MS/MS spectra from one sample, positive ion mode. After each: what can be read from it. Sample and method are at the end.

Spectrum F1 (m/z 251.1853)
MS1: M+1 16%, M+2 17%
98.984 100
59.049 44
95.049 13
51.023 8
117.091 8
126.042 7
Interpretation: C12H27O5+; most likely C12H26O5 as [M+H]+. No structure assigned. Some main peaks are unassigned, so the spectrum may be mixed. Eluted at 455 s. CE 57.

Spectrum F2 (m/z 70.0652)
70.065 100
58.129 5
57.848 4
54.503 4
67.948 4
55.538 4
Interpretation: The ion is C4H8N+. May be an in-source fragment. Eluted at 454 s. CE 57.

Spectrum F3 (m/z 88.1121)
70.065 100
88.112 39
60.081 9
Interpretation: The ion is C5H14N+. The spectrum may be mixed. Eluted at 453 s. CE 57.

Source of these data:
MS platform: Thermo Q Exactive HF hybrid Orbitrap
Sample: run type: blank
Data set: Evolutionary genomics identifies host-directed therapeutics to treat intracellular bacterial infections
